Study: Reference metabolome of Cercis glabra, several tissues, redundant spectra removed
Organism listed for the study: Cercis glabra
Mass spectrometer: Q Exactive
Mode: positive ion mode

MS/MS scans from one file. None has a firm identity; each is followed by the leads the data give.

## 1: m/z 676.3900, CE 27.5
55.055 (183) <C4H7+> / 57.034 (164) <C3H5O+> / 67.055 (427) <C5H7+> / 69.071 (164) <C5H9+> / 79.055 (332) <C6H7+> / 81.034 (417) <C5H5O+>
81.070 (594) <C6H9+> / 83.050 (134) <C5H7O+> / 83.086 (206) <C6H11+> / 85.029 (240) <C4H5O2+> / 91.055 (324) <C7H7+> / 93.070 (387) <C7H9+>
95.049 (185) <C6H7O+> / 95.086 (159) <C7H11+> / 97.065 (78) <C6H9O+> / 105.070 (237) <C8H9+> / 107.086 (209) <C8H11+> / 111.081 (92) <C7H11O+>
117.070 (74) <C9H9+> / 119.085 (144) <C9H11+> / 121.101 (111) <C9H13+> / 129.070 (85) <C10H9+> / 131.085 (131) <C10H11+> / 133.101 (149) <C10H13+>
147.117 (91) <C11H15+> / 149.132 (102) <C11H17+> / 157.101 (91) <C12H13+> / 175.112 (100) <C12H15O+> / 193.122 (253) <C12H17O2+> / 195.137 (78) <C12H19O2+>
211.133 (246) <C12H19O3+> / 267.159 (99) <C15H23O4+> / 269.174 (399) <C15H25O4+> / 285.169 (217) <C15H25O5+> / 461.289 (249) / 479.299 (1000) <C27H43O7+ (loss of C6H15NO6)>
-> C33H58NO13+; most likely C33H54O13 as [M+NH4]+. No structure assigned.

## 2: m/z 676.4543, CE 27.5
60.082 (84) <C3H10N+> / 71.074 (48) / 81.070 (45) <C6H9+> / 86.097 (496) <C5H12N+> / 91.054 (31) / 93.070 (48) <C7H9+>
95.086 (35) / 98.985 (42) <H4O4P+> / 105.070 (39) / 107.086 (32) / 119.085 (33) / 125.000 (335) <C2H6O4P+>
184.073 (1000) <C5H15NO4P+> / 676.453 (136) <C35H67NO9P+ precursor>
-> Best ion formula, uncertain: C35H67NO9P+.

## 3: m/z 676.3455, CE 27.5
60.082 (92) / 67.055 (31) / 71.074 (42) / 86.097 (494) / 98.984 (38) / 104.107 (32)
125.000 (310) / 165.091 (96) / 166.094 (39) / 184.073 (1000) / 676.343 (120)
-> By mass alone: 86.097 C5H12N+, 60.082 C3H10N+. Formula candidates: C32H55NO12P+ (score 0.21, explains 96%). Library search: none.

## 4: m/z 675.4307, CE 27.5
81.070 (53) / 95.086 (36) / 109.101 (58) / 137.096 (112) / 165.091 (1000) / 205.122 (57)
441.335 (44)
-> Formula candidates: C35H63O12+ (score 0.70, explains 92%). If right, neutral C35H62O12, [M+H]+. If C35H63O12+: peaks explained: 205.122 C13H17O2+, 165.091 C10H13O2+, 137.096 C9H13O+, 109.101 C8H13+, 81.070 C6H9+. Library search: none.

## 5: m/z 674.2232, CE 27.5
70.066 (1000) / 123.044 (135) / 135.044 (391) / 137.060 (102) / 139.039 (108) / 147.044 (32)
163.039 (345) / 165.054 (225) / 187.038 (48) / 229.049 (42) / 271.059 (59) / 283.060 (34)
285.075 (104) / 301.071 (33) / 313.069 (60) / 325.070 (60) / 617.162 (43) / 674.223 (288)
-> By mass alone: 123.044 C7H7O2+, 70.066 C4H8N+. Often a marker: 70.066 (proline immonium); isomers are possible. No formula scored well. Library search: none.

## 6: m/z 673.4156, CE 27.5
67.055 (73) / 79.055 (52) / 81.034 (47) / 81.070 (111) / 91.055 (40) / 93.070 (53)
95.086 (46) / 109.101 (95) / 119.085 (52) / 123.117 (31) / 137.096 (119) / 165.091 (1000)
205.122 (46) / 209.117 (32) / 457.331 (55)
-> Formula candidates: C35H61O12+ (score 0.66, explains 90%). If right, neutral C35H60O12, [M+H]+. If C35H61O12+: peaks explained: 205.122 C13H17O2+, 165.091 C10H13O2+, 137.096 C9H13O+, 119.085 C9H11+, 109.101 C8H13+, 95.086 C7H11+, 93.070 C7H9+, 91.055 C7H7+, 81.070 C6H9+, 81.034 C5H5O+, 79.055 C6H7+, 67.055 C5H7+. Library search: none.

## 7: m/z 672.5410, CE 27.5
55.055 (200) <C4H7+> / 57.071 (376) <C4H9+> / 67.055 (468) <C5H7+> / 69.070 (215) <C5H9+> / 71.050 (51) <C4H7O+> / 71.065 (43)
71.086 (286) <C5H11+> / 79.055 (292) <C6H7+> / 79.931 (50) / 81.070 (516) <C6H9+> / 83.086 (224) <C6H11+> / 85.101 (105) <C6H13+>
91.055 (125) <C7H7+> / 93.070 (384) <C7H9+> / 95.086 (345) <C7H11+> / 97.065 (66) <C6H9O+> / 97.102 (111) <C7H13+> / 105.070 (122) <C8H9+>
107.086 (256) <C8H11+> / 109.101 (242) <C8H13+> / 117.070 (61) <C9H9+> / 119.085 (55) <C9H11+> / 128.095 (51) / 131.086 (87) <C10H11+>
133.101 (76) <C10H13+> / 135.117 (78) <C10H15+> / 139.137 (52) / 227.127 (78) <C12H19O4+> / 275.200 (80) <C18H27O2+> / 292.971 (55)
313.272 (255) / 399.031 (62) / 507.404 (1000)
-> C38H74NO8+; most likely C38H70O8 as [M+NH4]+. No structure assigned.

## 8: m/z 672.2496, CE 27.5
69.034 (31) / 85.029 (53) <C4H5O2+> / 129.070 (70) <C10H9+> / 131.049 (36) / 131.085 (70) <C10H11+> / 137.060 (198) <C8H9O2+>
141.070 (70) <C11H9+> / 143.085 (32) / 151.075 (54) <C9H11O2+> / 157.064 (103) <C11H9O+> / 159.080 (68) <C11H11O+> / 163.075 (42) <C10H11O2+>
169.065 (52) <C12H9O+> / 170.073 (34) / 171.081 (38) / 174.067 (172) <C11H10O2+•> / 175.075 (70) <C11H11O2+> / 186.068 (73)
187.075 (31) / 189.091 (413) <C12H13O2+> / 201.091 (277) <C13H13O2+> / 203.107 (77) <C13H15O2+> / 219.101 (382) <C13H15O3+> / 351.107 (1000) <C17H19O8+>
-> Best ion formula, uncertain: C30H42NO16+. Class: Lignan glycosides.
